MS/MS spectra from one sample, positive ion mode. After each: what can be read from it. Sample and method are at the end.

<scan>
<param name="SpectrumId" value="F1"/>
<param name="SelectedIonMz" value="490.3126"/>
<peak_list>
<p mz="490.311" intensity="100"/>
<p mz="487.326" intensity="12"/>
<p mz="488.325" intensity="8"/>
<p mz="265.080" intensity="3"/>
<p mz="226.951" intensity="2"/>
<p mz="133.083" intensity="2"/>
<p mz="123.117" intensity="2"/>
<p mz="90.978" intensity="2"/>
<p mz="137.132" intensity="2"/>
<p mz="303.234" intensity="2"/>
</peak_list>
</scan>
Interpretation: Small ions: 137.132 C10H17+, 123.117 C9H15+. tR 7.2 min.

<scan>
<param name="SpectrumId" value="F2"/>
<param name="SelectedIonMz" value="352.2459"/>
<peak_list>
<p mz="194.115" intensity="100" ann="C9H17NNaO2+"/>
<p mz="210.109" intensity="33"/>
<p mz="150.088" intensity="28" ann="C7H13NNaO+"/>
<p mz="81.018" intensity="26" ann="CH5O4+"/>
<p mz="136.073" intensity="10" ann="C6H11NNaO+"/>
<p mz="94.026" intensity="8" ann="C3H5NNaO+"/>
<p mz="165.114" intensity="8"/>
<p mz="195.116" intensity="8"/>
<p mz="90.976" intensity="7"/>
<p mz="122.059" intensity="6" ann="C7H8NO+"/>
<p mz="350.187" intensity="6"/>
<p mz="211.109" intensity="6"/>
<p mz="108.041" intensity="5" ann="C4H7NNaO+"/>
</peak_list>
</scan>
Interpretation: Ion C18H35NNaO4+, likely [M+Na]+ of C18H35NO4; structure open. tR 7.2 min.
Chance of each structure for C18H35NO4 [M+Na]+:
CCCCCCCCC1OOC(CCCCCCCC(N)=O)O1 (in silico) (19%)
other (81%)

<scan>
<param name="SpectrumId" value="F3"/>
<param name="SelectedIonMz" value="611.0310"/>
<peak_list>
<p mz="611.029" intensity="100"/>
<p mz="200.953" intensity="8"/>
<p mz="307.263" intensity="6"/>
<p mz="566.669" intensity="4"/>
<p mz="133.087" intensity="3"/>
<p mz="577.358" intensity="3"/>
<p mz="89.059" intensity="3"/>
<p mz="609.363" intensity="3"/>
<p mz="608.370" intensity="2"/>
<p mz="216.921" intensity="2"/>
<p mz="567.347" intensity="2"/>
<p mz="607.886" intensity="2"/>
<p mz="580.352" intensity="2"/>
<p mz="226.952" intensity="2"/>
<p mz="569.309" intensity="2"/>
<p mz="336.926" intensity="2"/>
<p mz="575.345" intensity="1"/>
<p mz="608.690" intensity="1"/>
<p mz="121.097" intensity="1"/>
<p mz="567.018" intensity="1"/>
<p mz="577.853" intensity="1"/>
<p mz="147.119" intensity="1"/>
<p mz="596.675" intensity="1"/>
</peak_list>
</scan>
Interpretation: Reads as inorganic or metal-containing ion. A better scan would help confirm this. tR 7.5 min.

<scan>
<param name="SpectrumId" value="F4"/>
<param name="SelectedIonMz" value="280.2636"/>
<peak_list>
<p mz="95.085" intensity="100" ann="C7H11+"/>
<p mz="81.070" intensity="74" ann="C6H9+"/>
<p mz="109.101" intensity="58" ann="C8H13+"/>
<p mz="83.085" intensity="42" ann="C6H11+"/>
<p mz="133.101" intensity="41" ann="C10H13+"/>
<p mz="147.116" intensity="35" ann="C11H15+"/>
<p mz="105.070" intensity="34" ann="C8H9+"/>
<p mz="93.070" intensity="33" ann="C7H9+"/>
<p mz="119.086" intensity="30" ann="C9H11+"/>
<p mz="107.085" intensity="27" ann="C8H11+"/>
<p mz="91.054" intensity="26" ann="C7H7+"/>
<p mz="97.101" intensity="25" ann="C7H13+"/>
<p mz="123.117" intensity="24" ann="C9H15+"/>
<p mz="121.101" intensity="22" ann="C9H13+"/>
<p mz="135.117" intensity="21" ann="C10H15+"/>
<p mz="245.225" intensity="20" ann="C18H29+"/>
<p mz="67.054" intensity="20" ann="C5H7+"/>
<p mz="69.070" intensity="18" ann="C5H9+"/>
<p mz="161.132" intensity="18"/>
<p mz="97.064" intensity="17" ann="C6H9O+"/>
<p mz="263.237" intensity="16" ann="C18H31O+"/>
<p mz="163.148" intensity="16" ann="C12H19+"/>
<p mz="100.076" intensity="15" ann="C5H10NO+"/>
<p mz="79.055" intensity="14" ann="C6H7+"/>
<p mz="137.132" intensity="14" ann="C10H17+"/>
<p mz="149.131" intensity="13" ann="C11H17+"/>
<p mz="114.091" intensity="12" ann="C6H12NO+"/>
<p mz="123.080" intensity="12" ann="C8H11O+"/>
<p mz="111.080" intensity="12" ann="C7H11O+"/>
<p mz="137.096" intensity="12" ann="C9H13O+"/>
<p mz="175.148" intensity="11"/>
<p mz="151.111" intensity="9" ann="C10H15O+"/>
<p mz="189.163" intensity="8"/>
<p mz="128.106" intensity="7" ann="C7H14NO+"/>
<p mz="111.116" intensity="7" ann="C8H15+"/>
<p mz="151.148" intensity="7" ann="C11H19+"/>
</peak_list>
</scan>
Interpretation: Probably FA 18:2 amide, C18H33NO, as [M+H]+. tR 7.5 min.

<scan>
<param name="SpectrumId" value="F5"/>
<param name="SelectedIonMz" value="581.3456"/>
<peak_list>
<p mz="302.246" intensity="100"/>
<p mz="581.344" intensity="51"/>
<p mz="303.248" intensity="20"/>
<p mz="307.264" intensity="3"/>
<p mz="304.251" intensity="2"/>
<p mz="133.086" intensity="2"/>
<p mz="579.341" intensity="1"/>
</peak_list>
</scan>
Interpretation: Tentative composition C33H50NaO7+. A better scan would help confirm this. tR 7.5 min.

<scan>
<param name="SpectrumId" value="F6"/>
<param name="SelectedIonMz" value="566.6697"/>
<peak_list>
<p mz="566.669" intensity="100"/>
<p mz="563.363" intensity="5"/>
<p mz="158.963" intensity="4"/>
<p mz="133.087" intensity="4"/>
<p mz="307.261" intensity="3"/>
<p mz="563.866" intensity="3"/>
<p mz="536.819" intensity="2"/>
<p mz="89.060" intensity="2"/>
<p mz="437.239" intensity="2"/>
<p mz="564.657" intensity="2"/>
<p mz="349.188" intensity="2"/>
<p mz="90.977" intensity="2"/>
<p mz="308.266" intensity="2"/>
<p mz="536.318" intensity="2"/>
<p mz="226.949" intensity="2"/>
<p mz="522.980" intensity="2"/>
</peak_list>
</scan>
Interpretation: Reads as inorganic or metal-containing ion. A better scan would help confirm this. tR 7.5 min.

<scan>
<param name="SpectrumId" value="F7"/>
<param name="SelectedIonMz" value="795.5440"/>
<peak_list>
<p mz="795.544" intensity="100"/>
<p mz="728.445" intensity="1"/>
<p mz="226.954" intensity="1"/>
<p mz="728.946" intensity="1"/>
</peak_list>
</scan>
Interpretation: Tentative composition C39H80NaO14+. Another ion of the same compound would help confirm this. tR 7.7 min.

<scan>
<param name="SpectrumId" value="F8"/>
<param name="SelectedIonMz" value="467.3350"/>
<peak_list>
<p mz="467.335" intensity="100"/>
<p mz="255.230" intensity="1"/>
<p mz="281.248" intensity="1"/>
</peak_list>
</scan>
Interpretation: Reads as siloxane background ion. A better scan would help confirm this. tR 7.7 min.

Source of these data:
Source given for the study: Marine Sediment
MS platform: impact
Material: marine reef sediment
Method: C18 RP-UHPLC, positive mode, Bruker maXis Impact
Extract: 50% methanol
Dataset: SEED Sediment Samples Dec 2018
